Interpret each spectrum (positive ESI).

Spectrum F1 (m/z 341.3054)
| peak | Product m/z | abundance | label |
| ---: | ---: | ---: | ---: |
| 1 | 57.070 | 100 | C4H9+ |
| 2 | 71.086 | 42 | C5H11+ |
| 3 | 57.033 | 36 | C3H5O+ |
| 4 | 55.054 | 19 | C4H7+ |
| 5 | 81.070 | 15 | C6H9+ |
| 6 | 95.084 | 12 | C7H11+ |
| 7 | 67.054 | 9 | C5H7+ |
| 8 | 56.058 | 8 |  |
| 9 | 85.100 | 8 | C6H13+ |
| 10 | 149.131 | 7 | C11H17+ |
Annotation: Tentatively the lipid MG 18:0 (C21H42O4, [M+H-H2O]+). Estimated probability 0.56. Retention time: 7.5 min.

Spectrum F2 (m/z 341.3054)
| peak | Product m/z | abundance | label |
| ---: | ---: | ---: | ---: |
| 1 | 57.069 | 100 | C4H9+ |
| 2 | 55.054 | 55 | C4H7+ |
| 3 | 58.037 | 29 |  |
| 4 | 57.034 | 22 | C3H5O+ |
| 5 | 159.115 | 22 | C12H15+ |
| 6 | 69.071 | 17 |  |
| 7 | 81.068 | 13 |  |
| 8 | 58.072 | 13 |  |
| 9 | 67.054 | 12 | C5H7+ |
| 10 | 83.083 | 10 |  |
Annotation: Tentatively the lipid MG 18:0 (C21H42O4, [M+H-H2O]+). Estimated probability 0.55. Retention time: 7.5 min.

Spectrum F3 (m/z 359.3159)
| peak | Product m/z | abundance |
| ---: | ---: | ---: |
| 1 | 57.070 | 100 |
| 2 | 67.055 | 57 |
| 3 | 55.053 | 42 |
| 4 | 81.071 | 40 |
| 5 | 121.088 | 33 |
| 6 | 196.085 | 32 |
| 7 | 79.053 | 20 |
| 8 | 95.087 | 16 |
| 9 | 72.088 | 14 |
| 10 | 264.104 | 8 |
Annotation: Ion formula C21H43O4+; adduct and structure open. A better scan would help confirm this. Retention time: 7.5 min.

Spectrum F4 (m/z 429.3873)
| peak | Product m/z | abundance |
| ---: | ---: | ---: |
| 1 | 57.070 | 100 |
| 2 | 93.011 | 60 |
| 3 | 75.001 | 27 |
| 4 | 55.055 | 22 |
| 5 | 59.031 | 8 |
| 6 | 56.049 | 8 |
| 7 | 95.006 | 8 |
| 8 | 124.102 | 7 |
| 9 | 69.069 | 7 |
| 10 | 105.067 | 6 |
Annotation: Candidate ion formulas, none certain: C25H53N2OS+, score 0.81. If right, neutral C25H52N2OS, [M+H]+. Assuming C25H53N2OS+: main product ions: 69.069 C5H9+, 57.070 C4H9+, 56.049 C3H6N+, 55.055 C4H7+. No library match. Retention time: 7.5 min.

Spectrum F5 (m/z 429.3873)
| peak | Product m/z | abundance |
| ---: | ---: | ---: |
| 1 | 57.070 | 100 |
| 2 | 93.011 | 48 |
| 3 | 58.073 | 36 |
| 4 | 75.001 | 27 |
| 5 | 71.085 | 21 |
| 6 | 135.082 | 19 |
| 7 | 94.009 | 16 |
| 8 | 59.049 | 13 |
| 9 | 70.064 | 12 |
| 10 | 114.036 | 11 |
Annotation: Low-mass fragments fit 71.085 C5H11+, 59.049 C3H7O+, 57.070 C4H9+. Formula: undetermined. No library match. Retention time: 7.6 min.

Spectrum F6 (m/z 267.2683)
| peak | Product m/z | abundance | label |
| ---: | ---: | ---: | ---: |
| 1 | 55.054 | 100 | C4H7+ |
| 2 | 67.054 | 69 | C5H7+ |
| 3 | 57.071 | 52 | C4H9+ |
| 4 | 81.069 | 29 | C6H9+ |
| 5 | 53.039 | 15 | C4H5+ |
| 6 | 56.057 | 10 |  |
| 7 | 65.039 | 9 | C5H5+ |
| 8 | 79.055 | 8 |  |
| 9 | 58.066 | 7 |  |
| 10 | 103.906 | 4 |  |
Annotation: Tentative composition C18H35O+. A better scan would help confirm this. Estimated probability 0.81. Retention time: 7.7 min.

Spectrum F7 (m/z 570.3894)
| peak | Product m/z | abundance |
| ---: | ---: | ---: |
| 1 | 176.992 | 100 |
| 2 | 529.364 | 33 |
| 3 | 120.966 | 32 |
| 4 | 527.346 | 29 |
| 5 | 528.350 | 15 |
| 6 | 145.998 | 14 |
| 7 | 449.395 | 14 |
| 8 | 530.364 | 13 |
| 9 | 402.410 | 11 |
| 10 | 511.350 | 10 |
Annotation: Formula: undetermined. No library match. Retention time: 7.8 min.

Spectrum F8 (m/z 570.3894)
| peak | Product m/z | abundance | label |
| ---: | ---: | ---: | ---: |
| 1 | 67.055 | 100 | C5H7+ |
| 2 | 176.991 | 94 | C3H7NaO5P+ |
| 3 | 120.966 | 85 |  |
| 4 | 84.081 | 67 | C5H10N+ |
| 5 | 55.054 | 66 | C4H7+ |
| 6 | 103.057 | 66 |  |
| 7 | 133.099 | 66 |  |
| 8 | 59.049 | 65 | C3H7O+ |
| 9 | 137.070 | 61 |  |
| 10 | 62.060 | 55 | C2H8NO+ |
Annotation: Tentatively the lipid LPE O-24:2 (C29H58NO6P, [M+Na]+). This ion alone may not settle the call. Estimated probability 0.55. Retention time: 7.8 min.

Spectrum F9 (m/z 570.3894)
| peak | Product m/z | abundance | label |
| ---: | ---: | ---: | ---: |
| 1 | 570.387 | 100 | C29H58NNaO6P+ precursor |
| 2 | 527.346 | 93 | C27H53NaO6P+ |
| 3 | 528.349 | 41 |  |
| 4 | 529.361 | 35 |  |
| 5 | 530.365 | 14 |  |
| 6 | 176.992 | 14 | C3H7NaO5P+ |
| 7 | 511.354 | 5 | C29H52O5P+ |
| 8 | 195.002 | 5 | C3H9NaO6P+ |
| 9 | 556.413 | 4 |  |
| 10 | 509.336 | 3 |  |
Annotation: Tentatively the lipid LPE O-24:2 (C29H58NO6P, [M+Na]+). This ion alone may not settle the call. Estimated probability 0.52. Retention time: 7.8 min.

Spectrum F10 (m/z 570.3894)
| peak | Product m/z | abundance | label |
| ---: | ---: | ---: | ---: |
| 1 | 176.991 | 100 | C3H7NaO5P+ |
| 2 | 529.361 | 32 |  |
| 3 | 527.347 | 28 | C27H53NaO6P+ |
| 4 | 120.966 | 23 |  |
| 5 | 145.998 | 15 | C2H6NNaO3P+ |
| 6 | 449.393 | 13 | C27H54NaO3+ |
| 7 | 177.995 | 13 |  |
| 8 | 530.365 | 9 |  |
| 9 | 511.345 | 7 |  |
| 10 | 67.054 | 6 | C5H7+ |
Annotation: Tentative composition C29H58NNaO6P+. This ion alone may not settle the call. Estimated probability 0.72. Retention time: 7.8 min.

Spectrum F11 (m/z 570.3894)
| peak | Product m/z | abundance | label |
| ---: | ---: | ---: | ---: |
| 1 | 120.966 | 100 |  |
| 2 | 176.991 | 75 | C3H7NaO5P+ |
| 3 | 100.074 | 54 | C5H10NO+ |
| 4 | 84.080 | 54 | C5H10N+ |
| 5 | 87.044 | 48 | C4H7O2+ |
| 6 | 56.049 | 43 | C3H6N+ |
| 7 | 55.054 | 33 | C4H7+ |
| 8 | 71.060 | 32 |  |
| 9 | 172.073 | 31 |  |
| 10 | 148.119 | 30 |  |
Annotation: Tentative composition C29H58NNaO6P+. This ion alone may not settle the call. Estimated probability 0.81. Retention time: 7.8 min.

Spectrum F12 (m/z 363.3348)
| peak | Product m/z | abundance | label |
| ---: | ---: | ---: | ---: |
| 1 | 79.054 | 100 | C6H7+ |
| 2 | 58.064 | 59 | C3H8N+ |
| 3 | 197.087 | 30 |  |
| 4 | 282.917 | 8 |  |
Annotation: Tentative composition C21H44N2NaO+. This ion alone may not settle the call. Estimated probability 0.66. Retention time: 7.8 min.

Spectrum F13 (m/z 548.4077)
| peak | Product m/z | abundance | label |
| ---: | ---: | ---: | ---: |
| 1 | 376.393 | 100 | C26H50N+ |
| 2 | 62.060 | 72 | C2H8NO+ |
| 3 | 377.396 | 48 |  |
| 4 | 57.070 | 45 | C4H9+ |
| 5 | 71.085 | 35 | C5H11+ |
| 6 | 95.086 | 30 |  |
| 7 | 83.085 | 27 | C6H11+ |
| 8 | 394.402 | 26 | C26H52NO+ |
| 9 | 55.055 | 25 | C4H7+ |
| 10 | 155.010 | 24 | C3H8O5P+ |
Annotation: Tentatively the lipid LPE O-24:2 (C29H58NO6P, [M+H]+). A better scan would help confirm this. Estimated probability 0.57. Retention time: 7.9 min.

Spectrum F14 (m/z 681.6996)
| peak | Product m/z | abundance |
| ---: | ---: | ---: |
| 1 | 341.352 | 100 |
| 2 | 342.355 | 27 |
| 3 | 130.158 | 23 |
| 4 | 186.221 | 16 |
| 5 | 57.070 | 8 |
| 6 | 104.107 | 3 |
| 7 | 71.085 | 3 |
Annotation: Possibly a dimer of the ion at 341.352. Low-mass fragments fit 130.158 C8H20N+, 57.070 C4H9+. Formula: undetermined. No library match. Retention time: 8.0 min.

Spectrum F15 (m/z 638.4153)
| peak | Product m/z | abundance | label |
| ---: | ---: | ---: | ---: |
| 1 | 638.415 | 100 | C33H62NNaO7P+ precursor |
| 2 | 595.373 | 47 | C31H57NaO7P+ |
| 3 | 164.008 | 46 | C2H8NNaO4P+ |
| 4 | 596.376 | 23 |  |
| 5 | 120.966 | 9 |  |
| 6 | 497.394 | 9 | C31H54NaO3+ |
| 7 | 311.296 | 5 |  |
| 8 | 475.412 | 4 |  |
| 9 | 130.082 | 4 |  |
| 10 | 209.113 | 4 | C10H18NaO3+ |
Annotation: C33H62NNaO7P+; most likely C33H62NO7P as [M+Na]+. No structure assigned. Class: Glycerophospholipids. Estimated probability 0.93. Retention time: 8.0 min.

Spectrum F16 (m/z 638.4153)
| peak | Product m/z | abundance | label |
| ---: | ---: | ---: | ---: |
| 1 | 120.965 | 100 |  |
| 2 | 164.007 | 36 | C2H8NNaO4P+ |
| 3 | 69.070 | 27 | C5H9+ |
| 4 | 95.085 | 21 | C7H11+ |
| 5 | 475.413 | 19 | C31H55O3+ |
| 6 | 129.055 | 14 | C7H8NNa+• |
| 7 | 79.053 | 12 | C6H7+ |
| 8 | 57.070 | 11 | C4H9+ |
| 9 | 119.084 | 11 |  |
| 10 | 109.099 | 10 |  |
Annotation: Tentative composition C33H62NNaO7P+. Class: Glycerophospholipids. Estimated probability 0.75. Retention time: 8.0 min.

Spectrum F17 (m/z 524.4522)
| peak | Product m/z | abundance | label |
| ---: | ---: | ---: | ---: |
| 1 | 89.059 | 100 |  |
| 2 | 71.086 | 44 | C5H11+ |
| 3 | 524.450 | 34 | C28H62NO7+ precursor |
| 4 | 189.149 | 34 |  |
| 5 | 85.100 | 29 | C6H13+ |
| 6 | 145.121 | 29 | C8H17O2+ |
| 7 | 57.070 | 29 | C4H9+ |
| 8 | 117.090 | 25 | C6H13O2+ |
| 9 | 111.116 | 23 | C8H15+ |
| 10 | 339.239 | 19 |  |
Annotation: Tentatively CCCCCCCCCCCCOCCOCCOCCOCCOCCOCCOCCCC or a related isomer (C28H58O7, [M+NH4]+). Estimated probability 0.67. Retention time: 8.1 min.
Ranked candidates for C28H58O7 [M+NH4]+: CCCCCCCCCCCCOCCOCCOCCOCCOCCOCCOCCCC: 0.67; other: 0.33

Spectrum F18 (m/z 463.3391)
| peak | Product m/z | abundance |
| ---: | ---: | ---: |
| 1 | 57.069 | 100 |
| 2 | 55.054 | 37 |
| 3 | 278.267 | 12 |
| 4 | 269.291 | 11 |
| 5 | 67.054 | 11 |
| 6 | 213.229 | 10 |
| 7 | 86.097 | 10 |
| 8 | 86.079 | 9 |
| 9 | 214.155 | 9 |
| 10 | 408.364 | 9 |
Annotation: Low-mass fragments fit 86.097 C5H12N+, 67.054 C5H7+, 57.069 C4H9+, 55.054 C4H7+. Formula: undetermined. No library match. Retention time: 8.1 min.

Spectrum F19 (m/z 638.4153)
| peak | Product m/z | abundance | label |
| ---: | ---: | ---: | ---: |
| 1 | 120.966 | 100 |  |
| 2 | 83.086 | 58 | C6H11+ |
| 3 | 55.054 | 55 | C4H7+ |
| 4 | 195.004 | 52 |  |
| 5 | 55.018 | 43 | C3H3O+ |
| 6 | 67.053 | 37 | C5H7+ |
| 7 | 145.984 | 32 |  |
| 8 | 81.069 | 32 | C6H9+ |
| 9 | 105.068 | 30 |  |
| 10 | 57.070 | 30 | C4H9+ |
Annotation: Tentative composition C33H62NNaO7P+. A better scan would help confirm this. Estimated probability 0.73. Retention time: 8.2 min.

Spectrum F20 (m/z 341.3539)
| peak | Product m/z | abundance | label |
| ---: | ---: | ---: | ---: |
| 1 | 57.070 | 100 | C4H9+ |
| 2 | 55.054 | 45 | C4H7+ |
| 3 | 58.023 | 14 |  |
| 4 | 67.054 | 14 | C5H7+ |
| 5 | 132.080 | 12 |  |
| 6 | 71.085 | 10 | C5H11+ |
| 7 | 107.049 | 8 |  |
| 8 | 83.050 | 7 |  |
| 9 | 214.066 | 7 |  |
| 10 | 143.084 | 7 |  |
Annotation: C21H45N2O+; most likely C21H44N2O as [M+H]+. No structure assigned. A better scan would help confirm this. Estimated probability 0.75. Retention time: 8.2 min.
Ranked candidates for C21H44N2O [M+H]+: 1-dodecyl-3-octylurea, CCCCCCCCCCCCNC(=O)NCCCCCCCC: 0.39; other: 0.61

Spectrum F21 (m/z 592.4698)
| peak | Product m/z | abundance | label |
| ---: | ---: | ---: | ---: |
| 1 | 104.106 | 100 | C5H14NO+ |
| 2 | 592.469 | 82 | C32H67NO6P+ precursor |
| 3 | 451.414 | 21 | C29H55O3+ |
| 4 | 105.110 | 14 |  |
| 5 | 452.417 | 6 |  |
| 6 | 184.074 | 6 |  |
| 7 | 86.097 | 6 | C5H12N+ |
| 8 | 71.085 | 5 | C5H11+ |
| 9 | 133.084 | 5 |  |
| 10 | 89.060 | 4 |  |
Annotation: Probably LPC O-24:1, C32H66NO6P, as [M+H]+. Estimated probability 0.86. Retention time: 8.3 min.

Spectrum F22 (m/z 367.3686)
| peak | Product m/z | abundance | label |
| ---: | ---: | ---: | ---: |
| 1 | 55.054 | 100 | C4H7+ |
| 2 | 57.070 | 94 | C4H9+ |
| 3 | 69.070 | 83 | C5H9+ |
| 4 | 83.085 | 41 | C6H11+ |
| 5 | 60.081 | 33 | C3H10N+ |
| 6 | 149.106 | 20 |  |
| 7 | 145.100 | 18 | C11H13+ |
| 8 | 156.172 | 17 |  |
| 9 | 71.084 | 15 | C5H11+ |
| 10 | 84.089 | 14 |  |
Annotation: Tentative composition C23H47N2O+. Estimated probability 0.68. Retention time: 8.3 min.

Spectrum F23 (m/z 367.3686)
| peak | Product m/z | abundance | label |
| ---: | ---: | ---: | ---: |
| 1 | 55.054 | 100 | C4H7+ |
| 2 | 69.070 | 29 | C5H9+ |
| 3 | 57.069 | 19 | C4H9+ |
| 4 | 67.055 | 15 |  |
| 5 | 168.964 | 14 |  |
| 6 | 119.085 | 7 | C9H11+ |
| 7 | 95.086 | 7 |  |
| 8 | 58.064 | 7 | C3H8N+ |
| 9 | 67.043 | 6 |  |
| 10 | 184.032 | 6 |  |
Annotation: Tentative composition C23H47N2O+. Estimated probability 0.74. Retention time: 8.3 min.
Ranked candidates: [(E)-docos-12-enyl]urea, CCCCCCCCCC=CCCCCCCCCCCCNC(N)=O as [M+H]+: 0.15; [(Z)-docos-13-enyl]urea, CCCCCCCCC=CCCCCCCCCCCCCNC(N)=O as [M+H]+: 0.12; N-[3-(dimethylamino)propyl]octadec-9-enamide, CCCCCCCCC=CCCCCCCCC(=O)NCCCN(C)C as [M+H]+: 0.12; trimethyl-[2-[[(Z)-octadec-9-enoyl]amino]ethyl]azanium, CCCCCCCCC=CCCCCCCCC(=O)NCC[N+](C)(C)C as [M]+: 0.05; other: 0.56

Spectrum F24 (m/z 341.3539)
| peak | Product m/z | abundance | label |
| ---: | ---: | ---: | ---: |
| 1 | 57.070 | 100 | C4H9+ |
| 2 | 71.085 | 31 | C5H11+ |
| 3 | 58.076 | 19 |  |
| 4 | 204.972 | 9 |  |
| 5 | 74.097 | 8 | C4H12N+ |
| 6 | 57.033 | 7 | C3H5O+ |
| 7 | 72.088 | 5 |  |
| 8 | 85.099 | 5 |  |
| 9 | 72.080 | 5 | C4H10N+ |
| 10 | 93.068 | 4 |  |
Annotation: C21H45N2O+; most likely C21H44N2O as [M+H]+. No structure assigned. A better scan would help confirm this. Estimated probability 0.91. Retention time: 8.3 min.
Ranked candidates for C21H44N2O [M+H]+: 1-dodecyl-3-octylurea, CCCCCCCCCCCCNC(=O)NCCCCCCCC: 0.49; other: 0.51

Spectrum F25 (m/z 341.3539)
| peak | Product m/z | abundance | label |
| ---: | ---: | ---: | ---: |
| 1 | 57.069 | 100 | C4H9+ |
| 2 | 119.887 | 23 |  |
| 3 | 189.068 | 16 |  |
| 4 | 166.071 | 16 |  |
| 5 | 253.085 | 14 |  |
| 6 | 155.087 | 10 |  |
| 7 | 156.081 | 9 |  |
| 8 | 205.099 | 9 |  |
| 9 | 201.941 | 8 |  |
| 10 | 168.090 | 7 |  |
Annotation: C21H45N2O+; most likely C21H44N2O as [M+H]+. No structure assigned. Class: Organic carbonic acids and derivatives. A better scan would help confirm this. Estimated probability 0.90. Retention time: 8.3 min.
Ranked candidates for C21H44N2O [M+H]+: 1-dodecyl-3-octylurea, CCCCCCCCCCCCNC(=O)NCCCCCCCC: 0.44; other: 0.56

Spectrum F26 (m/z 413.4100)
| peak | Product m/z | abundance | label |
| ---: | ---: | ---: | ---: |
| 1 | 119.085 | 100 | C9H11+ |
| 2 | 69.070 | 76 | C5H9+ |
| 3 | 55.054 | 73 | C4H7+ |
| 4 | 91.053 | 22 | C7H7+ |
| 5 | 120.089 | 13 |  |
| 6 | 57.070 | 12 | C4H9+ |
| 7 | 58.071 | 8 |  |
| 8 | 70.066 | 8 | C4H8N+ |
| 9 | 143.085 | 8 |  |
| 10 | 85.100 | 8 |  |
Annotation: C25H53N2O2+; most likely C25H52N2O2 as [M+H]+. No structure assigned. A better scan would help confirm this. Estimated probability 0.82. Retention time: 8.3 min.

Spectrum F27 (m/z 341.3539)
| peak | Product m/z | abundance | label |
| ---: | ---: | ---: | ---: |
| 1 | 341.352 | 100 | C21H45N2O+ precursor |
| 2 | 130.158 | 55 | C8H20N+ |
| 3 | 186.220 | 35 | C12H28N+ |
| 4 | 57.070 | 25 | C4H9+ |
| 5 | 71.085 | 23 | C5H11+ |
| 6 | 187.225 | 12 |  |
| 7 | 89.060 | 7 |  |
| 8 | 229.143 | 6 |  |
| 9 | 230.149 | 6 |  |
| 10 | 59.049 | 6 | C3H7O+ |
Annotation: C21H45N2O+; most likely C21H44N2O as [M+H]+. No structure assigned. A better scan would help confirm this. Estimated probability 0.74. Retention time: 8.3 min.
Ranked candidates for C21H44N2O [M+H]+: N-[3-(dimethylamino)propyl]hexadecanamide, CCCCCCCCCCCCCCCC(=O)NCCCN(C)C: 0.26; other: 0.74

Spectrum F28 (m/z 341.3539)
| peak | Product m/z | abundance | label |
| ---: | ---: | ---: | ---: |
| 1 | 57.070 | 100 | C4H9+ |
| 2 | 71.085 | 26 | C5H11+ |
| 3 | 155.084 | 18 |  |
| 4 | 170.963 | 9 |  |
| 5 | 109.100 | 9 | C8H13+ |
| 6 | 143.071 | 8 |  |
| 7 | 215.068 | 8 |  |
| 8 | 239.137 | 7 |  |
| 9 | 55.054 | 6 | C4H7+ |
| 10 | 199.073 | 6 |  |
Annotation: C21H45N2O+; most likely C21H44N2O as [M+H]+. No structure assigned. Class: Organic carbonic acids and derivatives. A better scan would help confirm this. Estimated probability 0.90. Retention time: 8.3 min.
Ranked candidates for C21H44N2O [M+H]+: 1-dodecyl-3-octylurea, CCCCCCCCCCCCNC(=O)NCCCCCCCC: 0.44; other: 0.56

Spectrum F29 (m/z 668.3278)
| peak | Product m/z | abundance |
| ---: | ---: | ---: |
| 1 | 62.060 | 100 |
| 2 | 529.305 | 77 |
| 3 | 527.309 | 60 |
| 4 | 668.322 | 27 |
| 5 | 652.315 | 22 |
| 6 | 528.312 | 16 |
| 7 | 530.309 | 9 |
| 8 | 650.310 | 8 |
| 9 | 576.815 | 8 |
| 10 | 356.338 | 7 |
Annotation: Neutral losses: C2H8NO4P to 527.309. Low-mass fragments fit 62.060 C2H8NO+. Candidate ion formulas, none certain: C33H50NO13+, score 0.43. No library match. Retention time: 8.4 min.

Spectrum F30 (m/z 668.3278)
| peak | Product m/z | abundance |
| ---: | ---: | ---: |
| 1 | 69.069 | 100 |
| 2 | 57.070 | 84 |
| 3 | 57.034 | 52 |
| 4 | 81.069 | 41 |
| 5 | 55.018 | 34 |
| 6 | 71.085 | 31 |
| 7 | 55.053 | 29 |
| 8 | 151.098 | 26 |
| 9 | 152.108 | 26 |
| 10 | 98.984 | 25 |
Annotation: Low-mass fragments fit 81.069 C6H9+, 71.085 C5H11+, 69.069 C5H9+, 57.070 C4H9+, 57.034 C3H5O+, 55.053 C4H7+, 55.018 C3H3O+. Formula: undetermined. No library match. Retention time: 8.4 min.

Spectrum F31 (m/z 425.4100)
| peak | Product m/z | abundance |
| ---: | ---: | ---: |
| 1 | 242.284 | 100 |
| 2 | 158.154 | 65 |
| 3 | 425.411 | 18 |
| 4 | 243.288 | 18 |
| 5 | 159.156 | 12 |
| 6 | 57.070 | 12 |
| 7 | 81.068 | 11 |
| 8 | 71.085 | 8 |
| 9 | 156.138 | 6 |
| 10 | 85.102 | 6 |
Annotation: Tentative composition C26H53N2O2+. Retention time: 8.4 min.

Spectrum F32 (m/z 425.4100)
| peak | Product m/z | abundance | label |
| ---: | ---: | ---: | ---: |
| 1 | 57.070 | 100 | C4H9+ |
| 2 | 67.054 | 73 | C5H7+ |
| 3 | 81.069 | 61 | C6H9+ |
| 4 | 58.073 | 55 |  |
| 5 | 55.054 | 53 | C4H7+ |
| 6 | 79.054 | 34 | C6H7+ |
| 7 | 71.083 | 33 |  |
| 8 | 95.084 | 29 |  |
| 9 | 91.054 | 18 | C7H7+ |
| 10 | 85.099 | 17 |  |
Annotation: Tentative composition C26H53N2O2+. A better scan would help confirm this. Estimated probability 0.81. Retention time: 8.4 min.

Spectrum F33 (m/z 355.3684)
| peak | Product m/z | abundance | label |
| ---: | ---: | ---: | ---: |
| 1 | 57.070 | 100 | C4H9+ |
| 2 | 185.095 | 13 |  |
| 3 | 71.086 | 12 | C5H11+ |
| 4 | 73.047 | 11 |  |
| 5 | 58.073 | 11 |  |
| 6 | 95.050 | 10 | C6H7O+ |
| 7 | 155.088 | 8 |  |
| 8 | 130.158 | 6 | C8H20N+ |
| 9 | 169.101 | 6 |  |
| 10 | 250.967 | 5 |  |
Annotation: C22H47N2O+; most likely C22H46N2O as [M+H]+. No structure assigned. A better scan would help confirm this. Estimated probability 0.91. Retention time: 8.5 min.

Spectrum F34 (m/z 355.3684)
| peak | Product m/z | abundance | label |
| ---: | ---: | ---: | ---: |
| 1 | 57.070 | 100 | C4H9+ |
| 2 | 135.080 | 21 |  |
| 3 | 77.036 | 19 |  |
| 4 | 84.081 | 17 | C5H10N+ |
| 5 | 200.939 | 13 |  |
| 6 | 73.045 | 10 |  |
| 7 | 71.050 | 10 |  |
| 8 | 101.902 | 9 |  |
| 9 | 61.038 | 8 |  |
| 10 | 115.054 | 7 |  |
Annotation: C22H47N2O+; most likely C22H46N2O as [M+H]+. No structure assigned. A better scan would help confirm this. Estimated probability 0.91. Retention time: 8.5 min.

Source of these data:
Species: Tunicata
Mass spectrometer: 6545 Q-TOF LC/MS
Preparation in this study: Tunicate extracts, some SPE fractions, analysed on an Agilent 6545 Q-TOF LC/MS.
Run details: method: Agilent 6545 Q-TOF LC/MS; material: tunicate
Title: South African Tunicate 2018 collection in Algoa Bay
